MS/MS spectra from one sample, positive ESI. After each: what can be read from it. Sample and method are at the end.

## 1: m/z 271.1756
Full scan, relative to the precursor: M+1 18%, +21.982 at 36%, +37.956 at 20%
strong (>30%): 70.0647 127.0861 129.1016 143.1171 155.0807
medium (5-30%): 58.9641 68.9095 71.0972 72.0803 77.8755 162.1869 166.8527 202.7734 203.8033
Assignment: C12H23N4O3+; most likely C12H22N4O3 as [M+H]+. No structure assigned. Observed at 8.4 min. CE 35.
Possible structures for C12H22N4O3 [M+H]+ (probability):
- CC(C)C(NC(=O)CNC(=O)C1CCCN1)C(N)=O (in silico): 9%
- CC(C)C(NC(=O)C1CCCN1C(=O)CN)C(N)=O (in silico): 6%
- not listed: 85%
Peak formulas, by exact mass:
- 70.0647 C4H8N+
- 72.0803 C4H10N+
- 127.0861 C6H11N2O+
- 129.1016 C6H13N2O+
- 143.1171 C7H15N2O+
- 155.0807 C7H11N2O2+

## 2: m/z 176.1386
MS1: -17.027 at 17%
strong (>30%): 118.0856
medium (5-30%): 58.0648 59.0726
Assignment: Tentative composition C7H18N3O2+. Observed at 8.4 min. CE 35.
Peak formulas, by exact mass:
- 58.0648 C3H8N+
- 118.0856 C5H12NO2+ (C2H6N2 lost)

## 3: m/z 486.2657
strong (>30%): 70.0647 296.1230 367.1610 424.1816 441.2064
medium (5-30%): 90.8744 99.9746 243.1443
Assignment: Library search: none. No formula scored well. Mass differences fit C2H7N to 441.2064. Observed at 8.4 min. CE 35.

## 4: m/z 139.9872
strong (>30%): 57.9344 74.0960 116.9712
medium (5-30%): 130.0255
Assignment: Reads as inorganic or metal-containing ion. A better scan would help confirm this. The spectrum may be mixed. Observed at 8.4 min. CE 35.

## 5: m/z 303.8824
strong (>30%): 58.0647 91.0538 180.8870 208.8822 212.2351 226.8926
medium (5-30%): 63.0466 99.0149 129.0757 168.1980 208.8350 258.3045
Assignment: Reads as inorganic or metal-containing ion. A better scan would help confirm this. The spectrum may be mixed. Observed at 8.5 min. CE 35.

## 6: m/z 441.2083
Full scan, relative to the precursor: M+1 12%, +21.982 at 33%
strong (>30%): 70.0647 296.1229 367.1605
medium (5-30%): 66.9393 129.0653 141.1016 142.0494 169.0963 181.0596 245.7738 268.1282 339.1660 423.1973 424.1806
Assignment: Tentative composition C18H29N6O7+. This ion alone may not settle the call. Observed at 8.5 min. CE 35.
Peak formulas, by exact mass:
- 70.0647 C4H8N+
- 129.0653 C5H9N2O2+
- 141.1016 C7H13N2O+
- 142.0494 C6H8NO3+
- 169.0963 C8H13N2O2+
- 181.0596 C8H9N2O3+
- 268.1282 C12H18N3O4+
- 296.1229 C13H18N3O5+
- 423.1973 C18H27N6O6+ (H2O lost)
- 424.1806 C18H26N5O7+ (NH3 lost)

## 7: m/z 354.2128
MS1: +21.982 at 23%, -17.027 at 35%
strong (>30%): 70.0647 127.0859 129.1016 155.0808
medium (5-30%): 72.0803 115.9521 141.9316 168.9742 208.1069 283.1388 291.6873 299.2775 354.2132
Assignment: C16H28N5O4+; most likely C16H27N5O4 as [M+H]+. No structure assigned. A better scan would help confirm this. Observed at 8.5 min. CE 35.
Possible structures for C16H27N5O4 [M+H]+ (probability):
- CC(NC(=O)C1CCCN1C(=O)CN)C(=O)NCC(=O)N1CCCC1 (in silico): 8%
- CNC(=O)C1CCCN1C(=O)C(C)NC(=O)C1CCCN1C(=O)CN (in silico): 3%
- not listed: 89%
Peak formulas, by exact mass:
- 70.0647 C4H8N+
- 72.0803 C4H10N+
- 127.0859 C6H11N2O+
- 129.1016 C6H13N2O+
- 155.0808 C7H11N2O2+
- 208.1069 C10H14N3O2+
- 283.1388 C12H19N4O4+ (C4H9N lost)
- 354.2132 precursor

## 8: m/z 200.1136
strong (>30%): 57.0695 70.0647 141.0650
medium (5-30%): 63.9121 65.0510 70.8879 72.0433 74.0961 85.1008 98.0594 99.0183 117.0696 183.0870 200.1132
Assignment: C7H14N5O2+; most likely C7H13N5O2 as [M+H]+. No structure assigned. The spectrum may be mixed. Observed at 8.5 min. CE 35.
Possible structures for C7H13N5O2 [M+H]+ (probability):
- 2-[3-(2,5-dioxoimidazolidin-4-yl)propyl]guanidine, NC(N)=NCCCC1NC(=O)NC1=O: 30%
- not listed: 70%
Peak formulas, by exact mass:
- 57.0695 C4H9+
- 70.0647 C4H8N+
- 72.0433 C3H6NO+
- 74.0961 C4H12N+
- 98.0594 C5H8NO+
- 99.0183 C3H3N2O2+
- 141.0650 C6H9N2O2+ (CH5N3 lost)
- 183.0870 C7H11N4O2+ (NH3 lost)
- 200.1132 precursor

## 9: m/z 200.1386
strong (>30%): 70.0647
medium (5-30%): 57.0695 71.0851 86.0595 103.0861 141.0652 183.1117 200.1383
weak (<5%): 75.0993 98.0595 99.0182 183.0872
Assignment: C9H18N3O2+; most likely C9H17N3O2 as [M+H]+. No structure assigned. Likely class: Carboxylic acids and derivatives. The spectrum may be mixed. Observed at 8.5 min. CE 35.
Possible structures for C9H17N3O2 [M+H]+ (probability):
- N-(4-amino-4-oxobutyl)pyrrolidine-2-carboxamide, NC(=O)CCCNC(=O)C1CCCN1: 19%
- 2-amino-N-(4-amino-4-oxobutyl)pent-4-enamide, C=CCC(N)C(=O)NCCCC(N)=O: 4%
- not listed: 77%
Peak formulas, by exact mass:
- 57.0695 C4H9+
- 70.0647 C4H8N+
- 71.0851 C5H11+
- 86.0595 C4H8NO+
- 98.0595 C5H8NO+
- 99.0182 C3H3N2O2+
- 103.0861 C4H11N2O+ (C5H7NO lost)
- 141.0652 C6H9N2O2+ (C3H9N lost)
- 183.1117 C9H15N2O2+ (NH3 lost)
- 200.1383 precursor

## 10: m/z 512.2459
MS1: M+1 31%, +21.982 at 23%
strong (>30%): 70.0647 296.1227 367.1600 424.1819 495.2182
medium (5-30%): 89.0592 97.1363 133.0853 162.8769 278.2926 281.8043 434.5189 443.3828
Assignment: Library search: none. No formula scored well. Mass differences fit NH3 to 495.2182. Observed at 8.5 min. CE 35.

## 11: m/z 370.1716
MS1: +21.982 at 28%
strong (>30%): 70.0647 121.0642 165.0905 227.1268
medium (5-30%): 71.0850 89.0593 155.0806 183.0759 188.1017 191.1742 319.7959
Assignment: Tentative composition C15H24N5O6+. Observed at 8.5 min. CE 35.
Peak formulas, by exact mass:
- 70.0647 C4H8N+
- 71.0850 C5H11+
- 89.0593 C4H9O2+
- 121.0642 C8H9O+
- 155.0806 C7H11N2O2+
- 165.0905 C10H13O2+
- 183.0759 C8H11N2O3+
- 188.1017 C7H14N3O3+
- 227.1268 C12H19O4+

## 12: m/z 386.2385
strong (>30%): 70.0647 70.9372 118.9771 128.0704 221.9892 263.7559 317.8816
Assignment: Tentative composition C17H32N5O5+. This ion alone may not settle the call. Observed at 8.5 min. CE 35.

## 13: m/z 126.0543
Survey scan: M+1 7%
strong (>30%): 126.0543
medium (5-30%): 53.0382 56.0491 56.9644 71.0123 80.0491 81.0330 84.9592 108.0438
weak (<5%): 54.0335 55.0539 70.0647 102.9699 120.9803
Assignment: C6H8NO2+; most likely C6H7NO2 as [M+H]+. No structure assigned. Observed at 8.5 min. CE 35.
Possible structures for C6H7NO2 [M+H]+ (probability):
- 7-methyl-4H-1,4-oxazepin-5-one, CC1=CC(=O)NC=CO1: 9%
- 2-methyl-4H-1,4-oxazepin-5-one, CC1=CNC(=O)C=CO1: 6%
- Cc1occc(=O)c1N (in silico): 4%
- 2-methyl-1,4-oxazepin-6-ol, CC1=CN=CC(O)=CO1: 3%
- Cc1c(N)occc1=O (in silico): 3%
- not listed: 75%
Peak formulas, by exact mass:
- 53.0382 C4H5+ (C2H3NO2 lost)
- 54.0335 C3H4N+ (C3H4O2 lost)
- 55.0539 C4H7+ (C2HNO2 lost)
- 56.0491 C3H6N+ (C3H2O2 lost)
- 70.0647 C4H8N+ (C2O2 lost)
- 71.0123 C3H3O2+ (C3H5N lost)
- 80.0491 C5H6N+ (CH2O2 lost)
- 81.0330 C5H5O+ (CH3NO lost)
- 108.0438 C6H6NO+ (H2O lost)
- 126.0543 precursor

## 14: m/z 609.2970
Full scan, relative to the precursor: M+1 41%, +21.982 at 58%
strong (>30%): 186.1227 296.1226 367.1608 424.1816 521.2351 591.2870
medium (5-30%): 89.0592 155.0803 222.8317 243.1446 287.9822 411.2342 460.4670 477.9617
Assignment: Tentative composition C26H41N8O9+. Observed at 8.5 min. CE 35.
Peak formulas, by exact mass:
- 89.0592 C4H9O2+
- 155.0803 C7H11N2O2+
- 186.1227 C8H16N3O2+
- 243.1446 C10H19N4O3+
- 296.1226 C13H18N3O5+
- 591.2870 C26H39N8O8+ (H2O lost)

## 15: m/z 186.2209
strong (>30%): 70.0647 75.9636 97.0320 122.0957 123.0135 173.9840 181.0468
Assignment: The ion is C12H28N+. Much of the strong signal is not assigned to this ion. Observed at 8.6 min. CE 35.

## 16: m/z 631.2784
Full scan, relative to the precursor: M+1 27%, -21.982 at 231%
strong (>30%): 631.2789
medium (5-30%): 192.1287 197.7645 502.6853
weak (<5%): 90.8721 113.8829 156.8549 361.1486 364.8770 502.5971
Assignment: Tentative composition C26H40N8NaO9+. This ion alone may not settle the call. Observed at 8.6 min. CE 35.

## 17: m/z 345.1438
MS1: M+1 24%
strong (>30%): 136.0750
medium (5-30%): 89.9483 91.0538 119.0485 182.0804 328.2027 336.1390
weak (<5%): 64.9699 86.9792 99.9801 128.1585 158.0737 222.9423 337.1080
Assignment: Tentatively Tyr-Tyr, NC(Cc1ccc(O)cc1)C(=O)NC(Cc1ccc(O)cc1)C(=O)O or a related isomer (C18H20N2O5, [M+H]+). A better scan would help confirm this. Observed at 8.6 min. CE 35.
Possible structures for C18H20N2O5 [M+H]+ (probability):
- Tyr-Tyr, NC(Cc1ccc(O)cc1)C(=O)NC(Cc1ccc(O)cc1)C(=O)O: 37%
- not listed: 63%
Peak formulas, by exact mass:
- 91.0538 C7H7+
- 119.0485 C8H7O+
- 136.0750 C8H10NO+
- 182.0804 C9H12NO3+

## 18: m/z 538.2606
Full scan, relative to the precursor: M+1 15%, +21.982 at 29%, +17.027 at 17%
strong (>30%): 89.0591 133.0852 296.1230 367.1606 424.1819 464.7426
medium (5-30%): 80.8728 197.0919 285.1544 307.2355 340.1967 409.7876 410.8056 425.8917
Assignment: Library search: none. No formula scored well. Observed at 8.6 min. CE 35.

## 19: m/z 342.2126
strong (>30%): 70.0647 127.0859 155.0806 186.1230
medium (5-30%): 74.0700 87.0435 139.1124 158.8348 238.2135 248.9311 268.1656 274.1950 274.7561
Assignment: Tentative composition C15H28N5O4+. Observed at 8.6 min. CE 35.
Peak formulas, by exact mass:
- 70.0647 C4H8N+
- 87.0435 C4H7O2+
- 127.0859 C6H11N2O+
- 155.0806 C7H11N2O2+
- 186.1230 C8H16N3O2+

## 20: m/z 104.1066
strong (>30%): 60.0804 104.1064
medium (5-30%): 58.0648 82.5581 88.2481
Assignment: Tentatively Choline, C[N+](C)(C)CCO (C5H14NO, [M]+). Likely class: Organonitrogen compounds. Observed at 8.6 min. CE 35.
Possible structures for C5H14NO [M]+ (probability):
- Choline, C[N+](C)(C)CCO: 58%
- not listed: 42%
Peak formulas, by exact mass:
- 58.0648 C3H8N+ (C2H6O lost)
- 60.0804 C3H10N+ (C2H4O lost)
- 104.1064 precursor

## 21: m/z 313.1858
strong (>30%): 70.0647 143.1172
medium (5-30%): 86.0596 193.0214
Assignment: Tentative composition C14H25N4O4+. Observed at 8.6 min. CE 35.
Peak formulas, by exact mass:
- 70.0647 C4H8N+
- 86.0596 C4H8NO+
- 143.1172 C7H15N2O+

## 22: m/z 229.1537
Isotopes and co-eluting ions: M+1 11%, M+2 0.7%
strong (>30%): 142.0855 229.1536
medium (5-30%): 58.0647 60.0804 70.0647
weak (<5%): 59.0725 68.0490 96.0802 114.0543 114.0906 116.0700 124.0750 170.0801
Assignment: [M]+ of C11H21N2O3, probably Tmap, CC(C(=O)N1CCCC1C(=O)[O-])[N+](C)(C)C. Likely class: Carboxylic acids and derivatives. Observed at 8.6 min. CE 35.
Possible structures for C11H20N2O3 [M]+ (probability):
- Tmap, CC(C(=O)N1CCCC1C(=O)[O-])[N+](C)(C)C: 70%
- not listed: 30%
Peak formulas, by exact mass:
- 58.0647 C3H8N+
- 60.0804 C3H10N+ protonated trimethylamine
- 70.0647 C4H8N+ pyrrolinium (proline/pyrrolidine immonium)
- 96.0802 C6H10N+
- 114.0543 C5H8NO2+
- 124.0750 C7H10NO+
- 142.0855 C7H12NO2+ (C4H9NO lost)
- 170.0801 C8H12NO3+ (C3H9N lost)
- 229.1536 precursor

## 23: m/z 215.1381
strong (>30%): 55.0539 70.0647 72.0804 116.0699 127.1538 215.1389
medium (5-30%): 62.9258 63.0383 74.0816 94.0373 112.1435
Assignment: [M+H]+ of C10H18N2O3; probably Valylproline, CC(C)C(N)C(=O)N1CCCC1C(=O)O or a near isomer. Observed at 8.6 min. CE 35.
Possible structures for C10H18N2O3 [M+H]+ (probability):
- Valylproline, CC(C)C(N)C(=O)N1CCCC1C(=O)O: 70%
- not listed: 30%
Peak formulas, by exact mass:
- 55.0539 C4H7+
- 70.0647 C4H8N+
- 72.0804 C4H10N+
- 116.0699 C5H10NO2+ (C5H9NO lost)
- 215.1389 precursor

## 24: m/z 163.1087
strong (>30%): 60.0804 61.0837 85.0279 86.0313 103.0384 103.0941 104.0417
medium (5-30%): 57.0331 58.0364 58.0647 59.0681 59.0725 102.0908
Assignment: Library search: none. No formula scored well. The spectrum may be mixed. Observed at 8.7 min. CE 35.

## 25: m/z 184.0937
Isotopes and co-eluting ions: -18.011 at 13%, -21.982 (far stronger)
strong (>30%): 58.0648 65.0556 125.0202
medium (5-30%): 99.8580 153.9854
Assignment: Tentative composition C7H15NNaO3+. A better scan would help confirm this. Observed at 8.7 min. CE 35.
Peak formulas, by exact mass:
- 58.0648 C3H8N+
- 125.0202 C4H6NaO3+ (C3H9N lost)

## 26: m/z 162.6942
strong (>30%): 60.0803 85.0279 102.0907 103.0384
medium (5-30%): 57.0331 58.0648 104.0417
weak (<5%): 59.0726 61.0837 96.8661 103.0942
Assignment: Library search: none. No formula scored well. Observed at 8.7 min. CE 35.

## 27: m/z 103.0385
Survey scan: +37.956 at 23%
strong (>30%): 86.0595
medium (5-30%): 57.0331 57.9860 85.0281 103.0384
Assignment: The ion is C4H7O3+. May be an in-source fragment. Much of the strong signal is not assigned to this ion. Observed at 8.7 min. CE 35.

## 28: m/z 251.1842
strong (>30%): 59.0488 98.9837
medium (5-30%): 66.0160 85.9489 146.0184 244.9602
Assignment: The ion is C12H27O5+. A better scan would help confirm this. Much of the strong signal is not assigned to this ion. Observed at 8.7 min. CE 35.

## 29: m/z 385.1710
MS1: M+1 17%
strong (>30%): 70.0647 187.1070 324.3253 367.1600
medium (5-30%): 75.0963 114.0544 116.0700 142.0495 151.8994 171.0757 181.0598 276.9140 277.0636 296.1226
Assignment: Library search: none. No formula scored well. Mass differences fit H2O to 367.1600. Observed at 8.7 min. CE 35.

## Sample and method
Organism or sample type: Homo sapiens
MS platform: Obitrap ID-X Tribrid
Sample: material: tibial bone; decomposition stage: Fresh; clinical group: deceased body donor; time: 2-10 days (fresh, pre-placement); method: HILIC, positive ESI, metabolomics
Dataset: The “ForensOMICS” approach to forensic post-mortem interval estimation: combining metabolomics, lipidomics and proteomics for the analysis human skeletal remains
